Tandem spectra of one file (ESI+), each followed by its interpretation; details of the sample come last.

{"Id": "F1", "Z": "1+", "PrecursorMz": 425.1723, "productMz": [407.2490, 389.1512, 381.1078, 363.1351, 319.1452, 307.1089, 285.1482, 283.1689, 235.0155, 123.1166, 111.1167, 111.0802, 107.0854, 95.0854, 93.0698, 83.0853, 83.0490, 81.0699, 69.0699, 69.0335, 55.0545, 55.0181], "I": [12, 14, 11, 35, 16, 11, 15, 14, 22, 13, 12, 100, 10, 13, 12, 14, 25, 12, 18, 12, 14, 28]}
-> Precursor loses 2 H2O to 389.1512. Formula candidates: C21H30O7P+ (score 0.53, explains 96%). The first would be C21H29O7P as [M+H]+. Under C21H30O7P+: fragments: 389.1512 C21H26O5P+, 381.1078 C18H22O7P+, 363.1351 C19H24O5P+, 319.1452 C18H24O3P+, 307.1089 C16H20O4P+, 285.1482 C18H21O3+, 283.1689 C19H23O2+, 235.0155 C11H8O4P+, 123.1166 C9H15+, 111.1167 C8H15+, 111.0802 C7H11O+, 107.0854 C8H11+, 95.0854 C7H11+, 93.0698 C7H9+, 83.0853 C6H11+, 83.0490 C5H7O+, 81.0699 C6H9+, 69.0699 C5H9+, 69.0335 C4H5O+, 55.0545 C4H7+, 55.0181 C3H3O+. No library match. Eluted at 309 s.

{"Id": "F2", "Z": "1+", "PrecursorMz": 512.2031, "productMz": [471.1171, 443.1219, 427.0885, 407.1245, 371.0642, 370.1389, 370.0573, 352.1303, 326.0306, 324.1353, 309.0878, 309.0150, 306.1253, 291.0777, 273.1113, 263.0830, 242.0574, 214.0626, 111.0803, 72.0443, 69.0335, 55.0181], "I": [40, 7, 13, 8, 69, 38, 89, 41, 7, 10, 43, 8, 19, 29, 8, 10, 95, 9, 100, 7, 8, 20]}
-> By mass alone: 111.0803 C7H11O+, 72.0443 C3H6NO+, 69.0335 C4H5O+, 55.0181 C3H3O+. No formula scored well. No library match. Eluted at 303 s.

{"Id": "F3", "Z": "1+", "PrecursorMz": 560.2688, "productMz": [433.1852, 407.1341, 393.1175, 375.1064, 361.0924, 349.0905, 331.1181, 331.0805, 305.1014, 299.0910, 287.0910, 219.0645, 197.0443, 153.0544, 141.0909, 139.0752, 111.0803, 101.0960, 83.0490, 71.0855, 69.0699, 59.0493], "I": [6, 4, 19, 15, 5, 5, 7, 7, 31, 4, 16, 6, 5, 5, 6, 3, 10, 100, 8, 5, 29, 47], "assignment": ["C23H29O8+", "", "", "", "", "", "", "", "C16H17O6+", "", "C16H15O5+", "C12H11O4+", "C9H9O5+", "C8H9O3+", "C8H13O2+", "", "C7H11O+", "C6H13O+", "C5H7O+", "C5H11+", "C5H9+", "C3H7O+"]}
-> Likely formula C26H38O12 ([M+NH4]+, ion C26H42NO12+). Eluted at 310 s.

{"Id": "F4", "Z": "1+", "PrecursorMz": 483.1406, "productMz": [422.1064, 421.1036, 403.0920, 395.1243, 377.1139, 375.0977, 367.1156, 349.1115, 347.0304, 339.1218, 335.0305, 319.0356, 311.1272, 311.0905, 283.0957, 283.0594, 255.1008, 111.0803, 83.0490, 69.0699, 57.0337, 55.0545], "I": [16, 100, 53, 25, 34, 36, 21, 16, 22, 41, 15, 19, 29, 20, 27, 18, 17, 28, 36, 43, 21, 18], "assignment": ["", "C22H22KO6+ (C2H6O2 lost)", "C22H20KO5+ (C2H8O3 lost)", "C21H24KO5+ (C3H4O3 lost)", "C21H22KO4+", "C21H20KO4+", "", "", "", "C20H19O5+", "C17H12KO5+", "C17H12KO4+", "C19H19O4+", "C18H15O5+", "C17H15O4+", "C16H11O5+", "C16H15O3+", "C7H11O+", "C5H7O+", "C5H9+", "C3H5O+", "C4H7+"]}
-> Likely formula C24H28O8 ([M+K]+, ion C24H28KO8+). This ion alone may not settle the call. Eluted at 311 s.

{"Id": "F5", "Z": "1+", "PrecursorMz": 679.2314, "productMz": [679.2336, 661.2241, 651.2396, 619.2134, 592.2227, 591.2187, 589.2034, 563.2244, 559.1931, 531.1983, 505.1882, 503.2047, 475.2125, 417.1282, 284.1024, 283.0946, 209.1532, 207.0984, 177.0879, 167.0813, 69.0699, 69.0335], "I": [100, 6, 12, 14, 4, 18, 6, 13, 6, 12, 5, 7, 4, 4, 6, 9, 9, 5, 5, 26, 4, 8], "assignment": ["C34H40NaO13+ precursor", "C34H38NaO12+ (H2O lost)", "C33H40NaO12+ (CO lost)", "C32H36NaO11+ (C2H4O2 lost)", "", "C31H36NaO10+ (C3H4O3 lost)", "", "", "", "", "", "", "", "", "C15H17NaO4+•", "C15H16NaO4+", "C13H21O2+", "C10H16NaO3+", "C9H14NaO2+", "", "C5H9+", "C4H5O+"]}
-> Tentative composition C34H40NaO13+. This ion alone may not settle the call. Eluted at 307 s.

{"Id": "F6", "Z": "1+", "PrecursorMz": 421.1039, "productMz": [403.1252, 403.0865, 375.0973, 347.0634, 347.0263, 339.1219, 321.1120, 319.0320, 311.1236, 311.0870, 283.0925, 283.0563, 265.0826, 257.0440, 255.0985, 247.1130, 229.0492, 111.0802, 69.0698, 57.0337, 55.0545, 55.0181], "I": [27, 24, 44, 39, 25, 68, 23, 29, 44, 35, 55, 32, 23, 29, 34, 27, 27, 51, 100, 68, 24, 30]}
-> By mass alone: 111.0802 C7H11O+, 69.0698 C5H9+, 57.0337 C3H5O+, 55.0545 C4H7+, 55.0181 C3H3O+. No formula scored well. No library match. Eluted at 313 s.

{"Id": "F7", "Z": "1+", "PrecursorMz": 643.2551, "productMz": [643.2555, 558.2227, 557.2188, 540.2134, 539.2090, 472.1861, 471.1826, 454.1754, 453.1721, 386.1497, 385.1460, 368.1388, 367.1354, 300.1130, 299.1094, 282.1024, 281.0990, 213.0730, 196.0659, 195.0625, 127.0366, 109.0259], "I": [100, 1, 6, 1, 9, 1, 10, 2, 18, 2, 19, 3, 36, 1, 16, 4, 56, 12, 2, 34, 1, 1], "assignment": ["C28H44NaO15+ precursor", "", "C24H38NaO13+ (C4H6O2 lost)", "", "C24H36NaO12+", "", "C20H32NaO11+", "", "C20H30NaO10+", "", "C16H26NaO9+", "", "C16H24NaO8+", "", "C12H20NaO7+", "", "C12H18NaO6+", "C8H14NaO5+", "", "C8H12NaO4+", "", ""]}
-> [M+Na]+ of C28H44O15, probably CC(O)CC(=O)OC(C)CC(=O)OC(C)CC(=O)OC(C)CC(=O)OC(C)CC(=O)OC(C)CC(=O)OC(C)CC(=O)O. Eluted at 314 s.
Structure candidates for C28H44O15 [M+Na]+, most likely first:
- CC(O)CC(=O)OC(C)CC(=O)OC(C)CC(=O)OC(C)CC(=O)OC(C)CC(=O)OC(C)CC(=O)OC(C)CC(=O)O 80%
- something else 20%

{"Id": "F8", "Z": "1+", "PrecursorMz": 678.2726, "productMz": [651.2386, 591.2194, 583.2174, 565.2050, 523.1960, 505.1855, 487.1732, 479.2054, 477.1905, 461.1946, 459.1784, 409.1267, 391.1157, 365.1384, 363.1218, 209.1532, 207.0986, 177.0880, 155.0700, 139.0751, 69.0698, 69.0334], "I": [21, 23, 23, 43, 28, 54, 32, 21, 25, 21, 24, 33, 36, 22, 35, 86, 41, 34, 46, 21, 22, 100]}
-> By mass alone: 155.0700 C8H11O3+, 69.0698 C5H9+, 69.0334 C4H5O+. No formula scored well. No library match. Eluted at 304 s.

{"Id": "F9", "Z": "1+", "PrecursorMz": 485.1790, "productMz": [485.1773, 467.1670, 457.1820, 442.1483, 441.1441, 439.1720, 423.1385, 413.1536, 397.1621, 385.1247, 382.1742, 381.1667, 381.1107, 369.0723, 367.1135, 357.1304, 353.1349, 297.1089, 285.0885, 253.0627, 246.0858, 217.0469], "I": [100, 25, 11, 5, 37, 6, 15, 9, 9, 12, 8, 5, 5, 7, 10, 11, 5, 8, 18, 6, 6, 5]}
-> No formula scored well. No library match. Eluted at 307 s.

{"Id": "F10", "Z": "1+", "PrecursorMz": 683.2281, "productMz": [683.2286, 666.2228, 665.2190, 639.2398, 623.2081, 580.2217, 579.2188, 577.2032, 562.2098, 561.2084, 551.2247, 519.2024, 501.1884, 492.2087, 491.2045, 475.2096, 473.1927, 465.1496, 463.2118, 405.1283, 377.1353, 69.0699], "I": [100, 4, 20, 9, 5, 9, 40, 3, 3, 13, 3, 9, 8, 3, 18, 4, 11, 7, 5, 4, 4, 3], "assignment": ["C33H40NaO14+ precursor", "", "C33H38NaO13+ (H2O lost)", "C32H40NaO12+ (CO2 lost)", "C31H36NaO12+ (C2H4O2 lost)", "", "C30H36NaO10+", "C30H34NaO10+", "", "C30H34NaO9+", "", "", "", "", "", "", "C27H30NaO6+", "C24H26NaO8+", "C28H31O6+", "", "C21H22NaO5+", "C5H9+"]}
-> Tentative composition C33H40NaO14+. Eluted at 303 s.

{"Id": "F11", "Z": "1+", "PrecursorMz": 463.3618, "productMz": [445.2932, 401.1584, 391.3199, 373.3094, 349.3090, 303.1946, 285.1841, 161.1321, 121.1010, 119.0853, 111.0803, 109.1010, 107.0854, 95.0854, 93.0697, 85.0647, 83.0490, 81.0698, 69.0699, 67.0542, 57.0701, 55.0181], "I": [67, 93, 52, 66, 33, 87, 55, 30, 51, 32, 100, 42, 34, 78, 32, 35, 35, 71, 48, 37, 53, 31], "assignment": ["", "", "C25H43O3+ (H8O4 lost)", "C25H41O2+ (H10O5 lost)", "C23H41O2+", "", "", "C12H17+", "C9H13+", "C9H11+", "C7H11O+", "C8H13+", "C8H11+", "C7H11+", "C7H9+", "C5H9O+", "C5H7O+", "C6H9+", "C5H9+", "C5H7+", "C4H9+", "C3H3O+"]}
-> Likely formula C25H50O7 ([M+H]+, ion C25H51O7+). Eluted at 313 s.

{"Id": "F12", "Z": "1+", "PrecursorMz": 402.2631, "productMz": [402.2631, 385.1626, 371.2401, 370.2368, 366.1326, 341.2011, 334.1197, 326.2096, 287.1867, 285.1720, 261.0752, 121.1010, 111.0803, 109.1010, 107.0854, 95.0854, 93.0698, 83.0490, 81.0698, 69.0698, 55.0545, 55.0181], "I": [89, 1, 15, 100, 2, 2, 7, 2, 2, 2, 2, 1, 5, 2, 2, 3, 1, 3, 3, 2, 2, 2], "assignment": ["C24H36NO4+ precursor", "", "", "C23H32NO3+ (CH4O lost)", "", "", "", "", "", "", "", "", "C7H11O+", "", "", "", "", "", "", "", "", ""]}
-> Likely formula C24H35NO4 ([M+H]+, ion C24H36NO4+). Eluted at 302 s.

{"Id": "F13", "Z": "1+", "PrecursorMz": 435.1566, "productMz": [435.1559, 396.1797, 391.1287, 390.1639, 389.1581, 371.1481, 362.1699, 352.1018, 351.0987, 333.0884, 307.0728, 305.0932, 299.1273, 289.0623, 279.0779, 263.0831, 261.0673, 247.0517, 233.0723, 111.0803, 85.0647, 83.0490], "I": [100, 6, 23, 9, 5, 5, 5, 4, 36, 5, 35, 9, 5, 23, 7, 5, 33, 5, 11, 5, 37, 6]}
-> Reads as metal adduct ion. Eluted at 304 s.

{"Id": "F14", "Z": "1+", "PrecursorMz": 329.1144, "productMz": [329.1140, 311.1085, 284.1124, 283.1094, 269.0750, 265.0989, 253.0624, 245.1169, 229.1219, 227.0471, 198.9976, 171.0200, 155.0256, 123.0802, 111.0803, 109.1010, 107.0854, 95.0854, 93.0697, 81.0698, 69.0705, 55.0187], "I": [100, 7, 9, 93, 14, 13, 6, 7, 6, 9, 7, 5, 15, 6, 18, 9, 5, 15, 5, 7, 8, 4], "assignment": ["C16H22ClO5+ precursor", "", "", "C15H20ClO3+ (CH2O2 lost)", "", "C15H18ClO2+ (CH2O2 + H2O lost)", "C13H14ClO3+ (C3H8O2 lost)", "C15H17O3+ (CH5ClO2 lost)", "C15H17O2+ (CH5ClO3 lost)", "C11H12ClO3+", "", "C8H8ClO2+", "C8H8ClO+", "C8H11O+", "C7H11O+", "C8H13+", "C8H11+", "C7H11+", "C7H9+", "C6H9+", "C5H9+", "C3H3O+"]}
-> Tentative composition C16H22ClO5+. Eluted at 309 s.

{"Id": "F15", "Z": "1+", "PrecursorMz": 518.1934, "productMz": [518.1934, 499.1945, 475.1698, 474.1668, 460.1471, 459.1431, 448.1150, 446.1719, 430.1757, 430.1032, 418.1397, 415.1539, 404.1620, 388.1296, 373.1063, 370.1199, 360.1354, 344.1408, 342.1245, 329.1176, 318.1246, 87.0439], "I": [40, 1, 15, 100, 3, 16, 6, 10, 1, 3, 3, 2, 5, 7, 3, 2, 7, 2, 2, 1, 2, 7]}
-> By mass alone: 87.0439 C4H7O2+. Formula candidates: C26H33NO8P+ (score 0.08, explains 89%). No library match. Eluted at 304 s.

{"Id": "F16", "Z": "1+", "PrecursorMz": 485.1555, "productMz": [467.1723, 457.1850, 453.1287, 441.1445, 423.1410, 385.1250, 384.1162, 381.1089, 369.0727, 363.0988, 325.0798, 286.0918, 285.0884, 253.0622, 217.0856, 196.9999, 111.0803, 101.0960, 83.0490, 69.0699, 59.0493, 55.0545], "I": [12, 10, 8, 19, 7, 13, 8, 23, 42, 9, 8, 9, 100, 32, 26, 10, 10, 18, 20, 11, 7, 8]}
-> By mass alone: 111.0803 C7H11O+, 101.0960 C6H13O+, 83.0490 C5H7O+, 69.0699 C5H9+, 59.0493 C3H7O+, 55.0545 C4H7+. No formula scored well. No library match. Eluted at 302 s.

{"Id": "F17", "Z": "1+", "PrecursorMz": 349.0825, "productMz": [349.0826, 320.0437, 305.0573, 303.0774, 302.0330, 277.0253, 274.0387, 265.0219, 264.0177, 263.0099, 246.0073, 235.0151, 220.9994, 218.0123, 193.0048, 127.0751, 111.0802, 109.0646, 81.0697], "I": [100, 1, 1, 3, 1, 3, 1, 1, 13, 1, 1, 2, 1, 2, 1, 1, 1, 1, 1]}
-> Precursor loses CH2O2 to 303.0774. Formula candidates: C17H18O6P+ (score 0.78, explains 95%); C18H18ClO5+ (score 0.12, explains 95%). The first would be C17H17O6P as [M+H]+. Under C17H18O6P+: assigned ions: 305.0573 C15H14O5P+, 303.0774 C16H16O4P+, 277.0253 C13H10O5P+, 263.0099 C12H8O5P+, 235.0151 C11H8O4P+, 220.9994 C10H6O4P+, 193.0048 C9H6O3P+, 127.0751 C7H11O2+, 111.0802 C7H11O+, 109.0646 C7H9O+, 81.0697 C6H9+. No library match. Eluted at 310 s.

{"Id": "F18", "Z": "1+", "PrecursorMz": 657.2517, "productMz": [597.2308, 579.2210, 568.2253, 567.2213, 537.2115, 525.2112, 519.2009, 509.2156, 507.2006, 495.2007, 491.2061, 489.1893, 479.2058, 477.1907, 465.1909, 459.1832, 449.1979, 393.1318, 347.1127, 215.1273, 85.0647, 69.0699], "I": [13, 13, 19, 100, 23, 31, 14, 11, 30, 14, 11, 13, 31, 12, 9, 9, 10, 10, 17, 10, 11, 12], "assignment": ["C32H37O11+ (C2H4O2 lost)", "C32H35O10+ (C2H6O3 lost)", "", "C31H35O10+ (C3H6O3 lost)", "C30H33O9+", "C29H33O9+", "C30H31O8+", "C29H33O8+", "C29H31O8+", "C28H31O8+", "C29H31O7+", "C29H29O7+", "C28H31O7+", "C28H29O7+", "C27H29O7+", "", "", "C23H21O6+", "C18H19O7+", "C11H19O4+", "C5H9O+", "C5H9+"]}
-> Likely formula C34H40O13 ([M+H]+, ion C34H41O13+). Eluted at 308 s.

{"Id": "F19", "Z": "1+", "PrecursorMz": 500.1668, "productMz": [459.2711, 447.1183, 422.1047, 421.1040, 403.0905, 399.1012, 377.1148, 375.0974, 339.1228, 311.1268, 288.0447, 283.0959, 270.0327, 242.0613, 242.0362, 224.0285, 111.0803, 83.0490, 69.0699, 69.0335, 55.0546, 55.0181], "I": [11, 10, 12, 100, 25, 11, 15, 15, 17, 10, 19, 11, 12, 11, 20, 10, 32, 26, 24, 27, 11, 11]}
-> By mass alone: 111.0803 C7H11O+, 83.0490 C5H7O+, 69.0699 C5H9+, 69.0335 C4H5O+, 55.0546 C4H7+, 55.0181 C3H3O+. No formula scored well. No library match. Eluted at 313 s.

{"Id": "F20", "Z": "1+", "PrecursorMz": 461.1804, "productMz": [443.2758, 425.2670, 417.1912, 407.2577, 385.2351, 385.1622, 357.1690, 343.1525, 331.1170, 301.1787, 283.1689, 273.1118, 265.1584, 221.1167, 169.0859, 153.0544, 113.0595, 111.0803, 85.0647, 85.0282, 83.0490, 55.0545], "I": [71, 51, 44, 29, 66, 66, 32, 26, 28, 54, 65, 78, 23, 100, 53, 41, 31, 44, 42, 33, 44, 21], "assignment": ["", "", "C23H29O7+ (CO2 lost)", "", "", "", "C21H25O5+", "C20H23O5+", "C18H19O6+", "C19H25O3+", "C19H23O2+", "C16H17O4+", "C19H21O+", "C13H17O3+", "C9H13O3+", "C8H9O3+", "C6H9O2+", "C7H11O+", "C5H9O+", "C4H5O2+", "C5H7O+", "C4H7+"]}
-> Tentative composition C24H29O9+. Eluted at 302 s.

{"Id": "F21", "Z": "1+", "PrecursorMz": 638.3000, "productMz": [597.2313, 579.2205, 551.2269, 537.2117, 519.2001, 509.2160, 491.2070, 449.2001, 431.1905, 363.1639, 345.1534, 277.1284, 259.1175, 259.0949, 241.1065, 191.0911, 173.0806, 156.0733, 155.0699, 87.0439, 70.0368, 69.0334], "I": [3, 3, 3, 2, 2, 3, 2, 3, 3, 2, 7, 3, 9, 3, 7, 3, 9, 2, 50, 11, 2, 100], "assignment": ["", "", "", "", "", "", "", "", "", "", "C16H25O8+", "", "C12H19O6+", "", "C12H17O5+", "", "C8H13O4+", "", "C8H11O3+", "C4H7O2+", "", "C4H5O+"]}
-> [M+NH4]+ of C28H44O15, probably CC(O)CC(=O)OC(C)CC(=O)OC(C)CC(=O)OC(C)CC(=O)OC(C)CC(=O)OC(C)CC(=O)OC(C)CC(=O)O. Class: Carboxylic acids and derivatives. Eluted at 315 s.
Structure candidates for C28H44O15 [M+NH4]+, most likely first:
- CC(O)CC(=O)OC(C)CC(=O)OC(C)CC(=O)OC(C)CC(=O)OC(C)CC(=O)OC(C)CC(=O)OC(C)CC(=O)O 77%
- something else 23%

{"Id": "F22", "Z": "1+", "PrecursorMz": 692.2884, "productMz": [625.2265, 597.2325, 565.2053, 547.1959, 537.2113, 519.2007, 513.1395, 505.1854, 487.1743, 477.1914, 459.1812, 453.1167, 425.1209, 423.1401, 409.1276, 391.1163, 381.1334, 363.1222, 349.1062, 209.1533, 139.0751, 69.0699], "I": [29, 39, 45, 22, 64, 54, 32, 58, 41, 51, 42, 28, 25, 29, 36, 51, 32, 62, 24, 100, 22, 47], "assignment": ["C33H37O12+ (CH9NO2 lost)", "C32H37O11+ (C2H9NO3 lost)", "C31H33O10+", "C31H31O9+", "", "", "", "", "", "", "", "", "C23H21O8+", "", "C23H21O7+", "", "C22H21O6+", "C22H19O5+", "C21H17O5+", "C13H21O2+", "C8H11O2+", "C5H9+"]}
-> Likely formula C34H42O14 ([M+NH4]+, ion C34H46NO14+). This ion alone may not settle the call. Eluted at 315 s.

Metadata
Organism: Alternaria
Instrument: Q Exactive
Method: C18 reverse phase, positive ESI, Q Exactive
Time: 3 weeks
Material: fungal culture extract
Extract: ethyl acetate
Project: Chemical and Genetic Fungal Diversity
Keywords: LCMS, ALTERNARIA
